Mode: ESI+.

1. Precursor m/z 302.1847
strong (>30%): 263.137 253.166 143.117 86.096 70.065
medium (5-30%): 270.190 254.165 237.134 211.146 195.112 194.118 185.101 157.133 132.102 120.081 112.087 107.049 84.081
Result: By mass alone: 157.133 C8H17N2O+, 143.117 C7H15N2O+, 107.049 C7H7O+, 86.096 C5H12N+, 84.081 C5H10N+, 70.065 C4H8N+. Observed at 195 s.

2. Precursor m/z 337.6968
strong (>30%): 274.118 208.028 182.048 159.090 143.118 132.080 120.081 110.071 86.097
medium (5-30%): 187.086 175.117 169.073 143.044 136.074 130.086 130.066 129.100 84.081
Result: By mass alone: 132.080 C9H10N+, 130.086 C6H12NO2+. Observed at 205 s.

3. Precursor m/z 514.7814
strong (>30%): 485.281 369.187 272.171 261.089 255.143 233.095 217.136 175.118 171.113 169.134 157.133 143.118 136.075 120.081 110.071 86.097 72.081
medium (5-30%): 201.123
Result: By mass alone: 171.113 C8H15N2O2+, 157.133 C8H17N2O+, 143.118 C7H15N2O+, 136.075 C8H10NO+, 110.071 C5H8N3+, 86.097 C5H12N+. Observed at 197 s.

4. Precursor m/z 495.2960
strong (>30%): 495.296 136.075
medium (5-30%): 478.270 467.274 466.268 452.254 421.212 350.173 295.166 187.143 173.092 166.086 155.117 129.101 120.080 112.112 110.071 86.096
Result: Tentative composition C28H39N4O4+. Confidence 0.55. Observed at 186 s.
Structure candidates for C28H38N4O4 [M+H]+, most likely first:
O=C1CC2NCCCNCCCCN(CCCN1)C(=O)CCc1ccc(O)c(c1)Oc1ccc2cc1 (in silico): 15%
not listed: 85%
Assigned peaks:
495.296 C28H39N4O4+ (precursor)
478.270 C28H36N3O4+
466.268 C27H36N3O4+
452.254 C26H34N3O4+
350.173 C22H24NO3+
295.166 C18H21N3O+•
187.143 C9H19N2O2+
173.092 C7H13N2O3+
166.086 C9H12NO2+
155.117 C8H15N2O+
136.075 C8H10NO+
129.101 C6H13N2O+
112.112 C7H14N+
110.071 C5H8N3+
86.096 C5H12N+

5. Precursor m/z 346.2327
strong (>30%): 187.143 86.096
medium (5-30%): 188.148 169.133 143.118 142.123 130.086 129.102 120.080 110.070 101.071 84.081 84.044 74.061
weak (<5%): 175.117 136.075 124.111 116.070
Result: [M+H]+ of C16H31N3O5; a weak lead is Thr-Leu-Ile, CCC(C)C(NC(=O)C(CC(C)C)NC(=O)C(N)C(C)O)C(=O)O or something close to it. Confidence 0.50. Observed at 187 s.
Structure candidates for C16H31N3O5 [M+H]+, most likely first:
Thr-Ile-Leu, CCC(C)C(NC(=O)C(N)C(C)O)C(=O)NC(CC(C)C)C(=O)O: 10%
Thr-Ile-Ile, CCC(C)C(NC(=O)C(NC(=O)C(N)C(C)O)C(C)CC)C(=O)O: 8%
Thr-Leu-Ile, CCC(C)C(NC(=O)C(CC(C)C)NC(=O)C(N)C(C)O)C(=O)O: 5%
Thr-Leu-Leu, CC(C)CC(NC(=O)C(CC(C)C)NC(=O)C(N)C(C)O)C(=O)O: 4%
not listed: 73%
Assigned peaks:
187.143 C9H19N2O2+
169.133 C9H17N2O+
143.118 C7H15N2O+
136.075 C8H10NO+
130.086 C6H12NO2+
129.102 C6H13N2O+
124.111 C8H14N+
116.070 C5H10NO2+
110.070 C5H8N3+
101.071 C4H9N2O+
86.096 C5H12N+
84.081 C5H10N+
84.044 C4H6NO+
74.061 C3H8NO+

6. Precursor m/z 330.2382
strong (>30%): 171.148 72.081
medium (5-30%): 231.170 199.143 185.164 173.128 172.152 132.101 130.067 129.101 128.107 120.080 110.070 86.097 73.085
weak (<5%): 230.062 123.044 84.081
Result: C16H32N3O4+; most likely C16H31N3O4 as [M+H]+. No structure assigned. Confidence 0.93. Observed at 185 s.
Structure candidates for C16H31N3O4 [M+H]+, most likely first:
Val-Val-Leu, CC(C)CC(NC(=O)C(NC(=O)C(N)C(C)C)C(C)C)C(=O)O: 29%
Val-Val-Ile, CCC(C)C(NC(=O)C(NC(=O)C(N)C(C)C)C(C)C)C(=O)O: 18%
not listed: 53%
Assigned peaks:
231.170 C11H23N2O3+
199.143 C10H19N2O2+
185.164 C10H21N2O+
173.128 C8H17N2O2+
171.148 C9H19N2O+
132.101 C6H14NO2+
129.101 C6H13N2O+
128.107 C7H14NO+
123.044 C7H7O2+
110.070 C5H8N3+
86.097 C5H12N+
84.081 C5H10N+
72.081 C4H10N+

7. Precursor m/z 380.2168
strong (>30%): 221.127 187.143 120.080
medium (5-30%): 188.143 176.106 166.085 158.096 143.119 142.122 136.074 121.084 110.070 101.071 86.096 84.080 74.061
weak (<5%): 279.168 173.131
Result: [M+H]+ of C19H29N3O5; a weak lead is Thr-Leu-Phe, CC(C)CC(NC(=O)C(N)C(C)O)C(=O)NC(Cc1ccccc1)C(=O)O or something close to it. Confidence 0.52. Observed at 206 s.
Structure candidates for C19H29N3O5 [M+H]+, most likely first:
Thr-Leu-Phe, CC(C)CC(NC(=O)C(N)C(C)O)C(=O)NC(Cc1ccccc1)C(=O)O: 9%
Thr-Phe-Leu, CC(C)CC(NC(=O)C(Cc1ccccc1)NC(=O)C(N)C(C)O)C(=O)O: 6%
Thr-Phe-Ile, CCC(C)C(NC(=O)C(Cc1ccccc1)NC(=O)C(N)C(C)O)C(=O)O: 4%
Thr-Ile-Phe, CCC(C)C(NC(=O)C(N)C(C)O)C(=O)NC(Cc1ccccc1)C(=O)O: 4%
not listed: 77%
Assigned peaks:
279.168 C15H23N2O3+
221.127 C12H17N2O2+
188.143 C13H18N+
187.143 C9H19N2O2+
176.106 C11H14NO+
173.131 C13H17+
166.085 C9H12NO2+
158.096 C11H12N+
142.122 C8H16NO+
136.074 C8H10NO+
101.071 C4H9N2O+
86.096 C5H12N+
84.080 C5H10N+
74.061 C3H8NO+

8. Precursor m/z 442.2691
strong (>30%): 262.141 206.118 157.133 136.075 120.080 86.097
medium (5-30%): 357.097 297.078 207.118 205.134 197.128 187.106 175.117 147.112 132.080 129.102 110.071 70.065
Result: Tentative composition C25H36N3O4+. Confidence 0.54. Observed at 199 s.
Assigned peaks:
206.118 C12H16NO2+
197.128 C10H17N2O2+
157.133 C8H17N2O+
147.112 C6H15N2O2+
136.075 C8H10NO+
132.080 C9H10N+
129.102 C6H13N2O+
110.071 C5H8N3+
86.097 C5H12N+
70.065 C4H8N+

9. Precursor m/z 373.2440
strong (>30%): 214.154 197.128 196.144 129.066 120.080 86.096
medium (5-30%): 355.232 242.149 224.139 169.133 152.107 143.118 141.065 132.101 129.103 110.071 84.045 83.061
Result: [M+H]+ of C17H32N4O5; a weak lead is Gln-Leu-Ile, CCC(C)C(NC(=O)C(CC(C)C)NC(=O)C(N)CCC(N)=O)C(=O)O or something close to it. Confidence 0.52. Observed at 192 s.
Structure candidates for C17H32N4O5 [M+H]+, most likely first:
Gln-Ile-Leu, CCC(C)C(NC(=O)C(N)CCC(N)=O)C(=O)NC(CC(C)C)C(=O)O: 8%
Gln-Leu-Ile, CCC(C)C(NC(=O)C(CC(C)C)NC(=O)C(N)CCC(N)=O)C(=O)O: 5%
Gln-Leu-Leu, CC(C)CC(NC(=O)C(CC(C)C)NC(=O)C(N)CCC(N)=O)C(=O)O: 5%
not listed: 82%
Assigned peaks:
355.232 C17H31N4O4+
242.149 C11H20N3O3+
224.139 C11H18N3O2+
214.154 C10H20N3O2+
197.128 C10H17N2O2+
196.144 C10H18N3O+
169.133 C9H17N2O+
152.107 C9H14NO+
143.118 C7H15N2O+
141.065 C6H9N2O2+
132.101 C6H14NO2+
129.103 C6H13N2O+
129.066 C5H9N2O2+
110.071 C5H8N3+
86.096 C5H12N+
84.045 C4H6NO+

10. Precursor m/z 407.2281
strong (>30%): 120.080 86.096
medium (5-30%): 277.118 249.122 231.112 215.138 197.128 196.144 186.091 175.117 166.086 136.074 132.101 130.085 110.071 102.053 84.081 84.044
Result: [M+H]+ of C20H30N4O5; a weak lead is Gln-Leu-Phe, CC(C)CC(NC(=O)C(N)CCC(N)=O)C(=O)NC(Cc1ccccc1)C(=O)O or something close to it. Confidence 0.52. Observed at 205 s.
Assigned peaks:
277.118 C14H17N2O4+
249.122 C13H17N2O3+
231.112 C13H15N2O2+
215.138 C10H19N2O3+
197.128 C10H17N2O2+
196.144 C10H18N3O+
186.091 C12H12NO+
166.086 C9H12NO2+
136.074 C6H8N4+•
132.101 C6H14NO2+
130.085 C6H12NO2+
110.071 C5H8N3+
86.096 C5H12N+
84.081 C5H10N+
84.044 C4H6NO+

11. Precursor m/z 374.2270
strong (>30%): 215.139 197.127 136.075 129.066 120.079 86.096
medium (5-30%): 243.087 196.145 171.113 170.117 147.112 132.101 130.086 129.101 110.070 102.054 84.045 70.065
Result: Tentative composition C17H32N3O6+. Confidence 0.65. Observed at 188 s.
Assigned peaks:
215.139 C10H19N2O3+
197.127 C10H17N2O2+
196.145 C10H18N3O+
171.113 C8H15N2O2+
170.117 C9H16NO2+
147.112 C6H15N2O2+
136.075 C8H10NO+
132.101 C6H14NO2+
130.086 C6H12NO2+
129.101 C6H13N2O+
129.066 C5H9N2O2+
110.070 C5H8N3+
102.054 C4H8NO2+
86.096 C5H12N+
84.045 C4H6NO+
70.065 C4H8N+

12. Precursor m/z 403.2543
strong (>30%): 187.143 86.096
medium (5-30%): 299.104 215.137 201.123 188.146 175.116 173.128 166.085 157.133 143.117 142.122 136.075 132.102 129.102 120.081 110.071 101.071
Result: C18H35N4O6+; most likely C18H34N4O6 as [M+H]+. No structure assigned. A better scan would help confirm this. Confidence 0.93. Observed at 198 s.
Assigned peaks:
201.123 C9H17N2O3+
187.143 C9H19N2O2+
173.128 C8H17N2O2+
166.085 C9H12NO2+
157.133 C8H17N2O+
143.117 C7H15N2O+
142.122 C8H16NO+
136.075 C8H10NO+
132.102 C6H14NO2+
129.102 C6H13N2O+
110.071 C5H8N3+
101.071 C4H9N2O+
86.096 C5H12N+

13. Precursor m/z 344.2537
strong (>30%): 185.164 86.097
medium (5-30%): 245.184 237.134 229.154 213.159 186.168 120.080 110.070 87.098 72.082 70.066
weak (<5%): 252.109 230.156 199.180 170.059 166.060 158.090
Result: [M+H]+ of C17H33N3O4; a weak lead is Val-Leu-Ile, CCC(C)C(NC(=O)C(CC(C)C)NC(=O)C(N)C(C)C)C(=O)O or something close to it. Confidence 0.51. Observed at 198 s.
Structure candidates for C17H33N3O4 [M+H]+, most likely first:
Val-Ile-Ile, CCC(C)C(NC(=O)C(NC(=O)C(N)C(C)C)C(C)CC)C(=O)O: 6%
Val-Ile-Leu, CCC(C)C(NC(=O)C(N)C(C)C)C(=O)NC(CC(C)C)C(=O)O: 4%
Val-Leu-Ile, CCC(C)C(NC(=O)C(CC(C)C)NC(=O)C(N)C(C)C)C(=O)O: 3%
not listed: 87%
Assigned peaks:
245.184 C12H25N2O3+
229.154 C11H21N2O3+
213.159 C11H21N2O2+
185.164 C10H21N2O+
166.060 C7H8N3O2+
110.070 C5H8N3+
86.097 C5H12N+

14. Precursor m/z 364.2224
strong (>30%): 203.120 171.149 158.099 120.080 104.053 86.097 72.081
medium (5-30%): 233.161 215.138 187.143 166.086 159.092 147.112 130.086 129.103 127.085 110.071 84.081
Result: C19H30N3O4+; most likely C19H29N3O4 as [M+H]+. No structure assigned. Likely class: Polypeptides. Confidence 0.79. Observed at 198 s.
Assigned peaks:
215.138 C10H19N2O3+
187.143 C9H19N2O2+
171.149 C9H19N2O+
166.086 C9H12NO2+
159.092 C10H11N2+
147.112 C6H15N2O2+
130.086 C6H12NO2+
129.103 C6H13N2O+
110.071 C5H8N3+
86.097 C5H12N+
84.081 C5H10N+
72.081 C4H10N+

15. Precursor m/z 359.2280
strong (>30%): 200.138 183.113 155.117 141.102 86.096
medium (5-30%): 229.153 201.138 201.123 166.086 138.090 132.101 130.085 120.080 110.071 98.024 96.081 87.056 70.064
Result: [M+H]+ of C16H30N4O5; a weak lead is Asn-Ile-Leu, CCC(C)C(NC(=O)C(N)CC(N)=O)C(=O)NC(CC(C)C)C(=O)O or something close to it. Confidence 0.52. Observed at 188 s.
Assigned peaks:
229.153 C11H21N2O3+
201.138 C13H17N2+
201.123 C9H17N2O3+
200.138 C9H18N3O2+
183.113 C9H15N2O2+
166.086 C9H12NO2+
155.117 C8H15N2O+
141.102 C7H13N2O+
132.101 C6H14NO2+
130.085 C6H12NO2+
110.071 C5H8N3+
98.024 C4H4NO2+
96.081 C6H10N+
87.056 C3H7N2O+
86.096 C5H12N+
70.064 C4H8N+

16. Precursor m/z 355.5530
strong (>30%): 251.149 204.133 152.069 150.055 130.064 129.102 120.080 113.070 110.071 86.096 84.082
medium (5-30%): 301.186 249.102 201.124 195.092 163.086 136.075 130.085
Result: By mass alone: 136.075 C8H10NO+, 130.064 C9H8N+, 129.102 C6H13N2O+, 113.070 C5H9N2O+, 110.071 C5H8N3+, 86.096 C5H12N+. Observed at 192 s.

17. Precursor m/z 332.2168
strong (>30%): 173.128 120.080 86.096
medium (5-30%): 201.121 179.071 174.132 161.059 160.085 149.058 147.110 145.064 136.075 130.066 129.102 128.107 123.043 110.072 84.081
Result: C15H30N3O5+; most likely C15H29N3O5 as [M+H]+. No structure assigned. A better scan would help confirm this. Confidence 0.90. Observed at 190 s.
Assigned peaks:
173.128 C8H17N2O2+
161.059 C10H9O2+
149.058 C9H9O2+
145.064 C10H9O+
136.075 C8H10NO+
129.102 C6H13N2O+
128.107 C7H14NO+
123.043 C7H7O2+
110.072 C5H8N3+
86.096 C5H12N+
84.081 C5H10N+

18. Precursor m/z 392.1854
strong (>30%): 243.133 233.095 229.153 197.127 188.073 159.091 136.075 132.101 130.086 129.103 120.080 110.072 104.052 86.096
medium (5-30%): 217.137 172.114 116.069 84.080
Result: C16H30N3O6S+; most likely C16H29N3O6S as [M+H]+. No structure assigned. Confidence 0.89. Observed at 189 s.
Assigned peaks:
243.133 C11H19N2O4+
233.095 C9H17N2O3S+
229.153 C11H21N2O3+
217.137 C10H21N2OS+
197.127 C10H17N2O2+
188.073 C8H14NO2S+
172.114 C9H18NS+
159.091 C10H11N2+
136.075 C8H10NO+
132.101 C6H14NO2+
130.086 C6H12NO2+
104.052 C4H10NS+
86.096 C5H12N+
84.080 C5H10N+

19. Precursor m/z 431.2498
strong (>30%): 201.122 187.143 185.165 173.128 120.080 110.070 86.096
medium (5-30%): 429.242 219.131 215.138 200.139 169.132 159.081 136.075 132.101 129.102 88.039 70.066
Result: C19H35N4O7+; most likely C19H34N4O7 as [M+H]+. No structure assigned. Confidence 0.89. Observed at 200 s.
Assigned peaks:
215.138 C10H19N2O3+
201.122 C9H17N2O3+
200.139 C9H18N3O2+
187.143 C9H19N2O2+
185.165 C10H21N2O+
173.128 C8H17N2O2+
136.075 C8H10NO+
132.101 C6H14NO2+
129.102 C6H13N2O+
110.070 C5H8N3+
88.039 C3H6NO2+
86.096 C5H12N+

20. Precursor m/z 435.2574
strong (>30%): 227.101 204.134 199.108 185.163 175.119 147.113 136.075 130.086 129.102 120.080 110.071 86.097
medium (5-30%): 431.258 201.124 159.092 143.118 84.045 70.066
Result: By mass alone: 147.113 C6H15N2O2+, 143.118 C7H15N2O+, 136.075 C8H10NO+, 129.102 C6H13N2O+, 110.071 C5H8N3+, 86.097 C5H12N+. Observed at 189 s.

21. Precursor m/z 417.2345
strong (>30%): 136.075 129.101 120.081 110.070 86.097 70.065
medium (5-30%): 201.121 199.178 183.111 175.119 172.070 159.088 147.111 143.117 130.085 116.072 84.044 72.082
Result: By mass alone: 136.075 C8H10NO+, 130.085 C6H12NO2+, 110.070 C5H8N3+, 86.097 C5H12N+, 84.044 C4H6NO+, 70.065 C4H8N+. Observed at 192 s.

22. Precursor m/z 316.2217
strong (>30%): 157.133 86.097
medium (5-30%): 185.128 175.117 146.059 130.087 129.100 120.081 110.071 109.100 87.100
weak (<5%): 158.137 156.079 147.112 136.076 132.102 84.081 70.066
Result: C15H30N3O4+; most likely C15H29N3O4 as [M+H]+. No structure assigned. Confidence 0.70. Observed at 190 s.
Assigned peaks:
185.128 C9H17N2O2+
157.133 C8H17N2O+
147.112 C6H15N2O2+
146.059 C9H8NO+
136.076 C8H10NO+
132.102 C6H14NO2+
130.087 C6H12NO2+
110.071 C5H8N3+
109.100 C8H13+
86.097 C5H12N+

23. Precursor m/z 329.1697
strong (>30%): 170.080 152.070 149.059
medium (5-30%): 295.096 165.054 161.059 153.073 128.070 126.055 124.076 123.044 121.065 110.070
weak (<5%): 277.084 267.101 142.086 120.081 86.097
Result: By mass alone: 170.080 C8H12NO3+, 152.070 C8H10NO2+, 128.070 C6H10NO2+, 126.055 C6H8NO2+, 123.044 C7H7O2+. Candidate ion formulas, none certain: C15H25N2O6+ 0.47. Observed at 205 s.

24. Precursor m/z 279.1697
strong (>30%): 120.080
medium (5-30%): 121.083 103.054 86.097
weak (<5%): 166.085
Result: [M+H]+ of C15H22N2O3; a weak lead is H-Phe-Leu-OH, CC(C)CC(NC(=O)C(N)Cc1ccccc1)C(=O)O or something close to it. Likely class: Carboxylic acids and derivatives. Confidence 0.55. Observed at 193 s.
Assigned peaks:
103.054 C8H7+
86.097 C5H12N+

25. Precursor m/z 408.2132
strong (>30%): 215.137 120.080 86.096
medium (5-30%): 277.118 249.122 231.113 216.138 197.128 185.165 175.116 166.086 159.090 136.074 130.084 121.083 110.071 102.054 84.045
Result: [M+H]+ of C20H29N3O6; a weak lead is Glu-Leu-Phe, CC(C)CC(NC(=O)C(N)CCC(=O)O)C(=O)NC(Cc1ccccc1)C(=O)O or something close to it. Likely class: Polypeptides. Confidence 0.57. Observed at 207 s.
Structure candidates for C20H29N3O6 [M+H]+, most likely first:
Glu-Leu-Phe, CC(C)CC(NC(=O)C(N)CCC(=O)O)C(=O)NC(Cc1ccccc1)C(=O)O: 57%
Glu-Ile-Phe, CCC(C)C(NC(=O)C(N)CCC(=O)O)C(=O)NC(Cc1ccccc1)C(=O)O: 9%
not listed: 34%
Assigned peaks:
277.118 C14H17N2O4+
249.122 C13H17N2O3+
216.138 C14H18NO+
215.137 C10H19N2O3+
197.128 C10H17N2O2+
185.165 C10H21N2O+
166.086 C9H12NO2+
159.090 C10H11N2+
136.074 C8H10NO+
110.071 C5H8N3+
102.054 C4H8NO2+
86.096 C5H12N+
84.045 C4H6NO+

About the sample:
Organism or sample type: Mus musculus
Mass spectrometer: maXis
Preparation in this study: Fecal samples extracted with methanol; C18 reversed-phase UHPLC, Bruker maXis Impact, positive polarity LC-MS/MS.
Method: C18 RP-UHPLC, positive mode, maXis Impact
Extract: methanol
Material: feces
Project: SEED Mouse Fecal
Accession: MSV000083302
